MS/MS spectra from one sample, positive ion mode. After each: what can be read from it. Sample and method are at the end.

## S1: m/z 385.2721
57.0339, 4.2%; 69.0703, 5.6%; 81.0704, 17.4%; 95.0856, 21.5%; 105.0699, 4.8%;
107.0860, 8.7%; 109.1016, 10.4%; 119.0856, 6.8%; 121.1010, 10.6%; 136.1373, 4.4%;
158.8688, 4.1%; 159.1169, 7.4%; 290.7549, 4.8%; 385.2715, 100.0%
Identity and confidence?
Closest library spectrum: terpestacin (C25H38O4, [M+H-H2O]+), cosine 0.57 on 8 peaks; too weak to name it. No formula scored well. Small ions: 159.1169 C12H15+, 119.0856 C9H11+, 109.1016 C8H13+, 107.0860 C8H11+, 105.0699 C8H9+, 95.0856 C7H11+, 81.0704 C6H9+, 69.0703 C5H9+, 57.0339 C3H5O+. RT 330 s.

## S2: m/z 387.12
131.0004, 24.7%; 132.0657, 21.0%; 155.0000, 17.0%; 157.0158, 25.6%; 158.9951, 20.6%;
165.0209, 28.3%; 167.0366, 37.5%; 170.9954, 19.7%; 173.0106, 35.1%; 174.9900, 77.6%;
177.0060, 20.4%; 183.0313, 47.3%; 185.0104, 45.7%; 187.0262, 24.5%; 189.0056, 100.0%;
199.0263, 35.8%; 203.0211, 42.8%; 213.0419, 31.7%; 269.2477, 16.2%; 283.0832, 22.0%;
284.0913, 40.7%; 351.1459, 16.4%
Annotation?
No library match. No formula scored well. Small ions: 132.0657 C5H10NO3+. RT 340 s.

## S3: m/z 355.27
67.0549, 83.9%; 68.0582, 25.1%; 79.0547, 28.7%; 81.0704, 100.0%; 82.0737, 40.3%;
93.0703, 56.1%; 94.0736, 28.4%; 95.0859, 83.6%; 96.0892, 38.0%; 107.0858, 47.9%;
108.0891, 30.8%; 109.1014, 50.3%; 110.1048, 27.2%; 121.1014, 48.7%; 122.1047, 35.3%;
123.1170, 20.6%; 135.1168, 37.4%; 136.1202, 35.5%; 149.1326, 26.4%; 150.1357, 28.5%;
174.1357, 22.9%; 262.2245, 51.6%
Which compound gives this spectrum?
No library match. No formula scored well. Small ions: 149.1326 C11H17+, 123.1170 C9H15+, 109.1014 C8H13+, 107.0858 C8H11+, 95.0859 C7H11+, 93.0703 C7H9+, 81.0704 C6H9+, 79.0547 C6H7+, 67.0549 C5H7+. RT 315 s.

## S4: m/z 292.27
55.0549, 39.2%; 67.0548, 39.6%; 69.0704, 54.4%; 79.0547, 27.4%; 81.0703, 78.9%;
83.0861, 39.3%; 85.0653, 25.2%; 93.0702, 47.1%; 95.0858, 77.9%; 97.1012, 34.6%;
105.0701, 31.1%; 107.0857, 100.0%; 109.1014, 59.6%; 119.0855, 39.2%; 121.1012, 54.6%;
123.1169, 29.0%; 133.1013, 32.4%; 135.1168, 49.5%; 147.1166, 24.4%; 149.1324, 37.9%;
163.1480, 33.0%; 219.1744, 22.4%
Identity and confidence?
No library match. No formula scored well. Small ions: 85.0653 C5H9O+, 83.0861 C6H11+, 81.0703 C6H9+, 79.0547 C6H7+, 69.0704 C5H9+, 67.0548 C5H7+, 55.0549 C4H7+. RT 326 s.

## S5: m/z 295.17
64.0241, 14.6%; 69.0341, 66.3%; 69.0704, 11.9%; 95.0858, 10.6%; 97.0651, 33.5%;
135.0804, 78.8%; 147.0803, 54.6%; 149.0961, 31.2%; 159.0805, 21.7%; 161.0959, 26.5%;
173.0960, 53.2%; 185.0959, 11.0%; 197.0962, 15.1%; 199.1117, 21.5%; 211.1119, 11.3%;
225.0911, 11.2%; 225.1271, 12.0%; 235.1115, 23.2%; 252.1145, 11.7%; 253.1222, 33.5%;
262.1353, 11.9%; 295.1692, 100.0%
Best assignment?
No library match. No formula scored well. Small ions: 149.0961 C10H13O+, 135.0804 C9H11O+, 97.0651 C6H9O+, 95.0858 C7H11+, 69.0704 C5H9+, 69.0341 C4H5O+. RT 330 s.

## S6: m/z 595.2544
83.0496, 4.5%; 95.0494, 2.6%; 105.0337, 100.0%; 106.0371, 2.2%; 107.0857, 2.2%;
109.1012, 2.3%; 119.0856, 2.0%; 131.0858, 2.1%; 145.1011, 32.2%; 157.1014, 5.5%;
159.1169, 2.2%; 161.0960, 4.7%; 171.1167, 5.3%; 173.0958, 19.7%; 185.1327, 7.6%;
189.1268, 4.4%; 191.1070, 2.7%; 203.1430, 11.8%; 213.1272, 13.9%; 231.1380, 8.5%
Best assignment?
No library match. No formula scored well. Small ions: 171.1167 C13H15+, 157.1014 C12H13+. RT 346 s.

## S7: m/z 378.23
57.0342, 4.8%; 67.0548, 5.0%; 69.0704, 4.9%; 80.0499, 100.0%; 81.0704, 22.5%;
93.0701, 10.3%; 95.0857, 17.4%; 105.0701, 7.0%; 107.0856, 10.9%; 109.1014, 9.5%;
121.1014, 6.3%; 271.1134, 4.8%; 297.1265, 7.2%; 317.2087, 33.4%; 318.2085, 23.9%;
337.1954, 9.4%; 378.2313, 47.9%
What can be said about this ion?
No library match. No formula scored well. Small ions: 109.1014 C8H13+, 107.0856 C8H11+, 105.0701 C8H9+, 95.0857 C7H11+, 93.0701 C7H9+, 81.0704 C6H9+, 80.0499 C5H6N+. RT 306 s.

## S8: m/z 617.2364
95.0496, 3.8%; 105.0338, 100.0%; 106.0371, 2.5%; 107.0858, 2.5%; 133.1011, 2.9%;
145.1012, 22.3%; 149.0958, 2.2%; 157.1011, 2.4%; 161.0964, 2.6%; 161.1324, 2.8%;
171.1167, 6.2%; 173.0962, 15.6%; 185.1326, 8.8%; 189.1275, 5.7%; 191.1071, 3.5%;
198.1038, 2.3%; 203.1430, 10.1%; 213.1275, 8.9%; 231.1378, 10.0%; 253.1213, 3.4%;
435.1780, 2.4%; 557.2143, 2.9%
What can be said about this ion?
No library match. No formula scored well. Small ions: 171.1167 C13H15+. RT 346 s.

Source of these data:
Sample origin: Euphorbiaceae
Mass spectrometer: Q-Exactive Plus
Preparation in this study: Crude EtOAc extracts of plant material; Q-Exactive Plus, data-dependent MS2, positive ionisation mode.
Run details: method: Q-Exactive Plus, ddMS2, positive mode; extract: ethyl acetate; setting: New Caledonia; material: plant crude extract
Dataset: New Caledonian Euphorbiaceae part1
Keywords: euphorbiaceae, new-caledonia
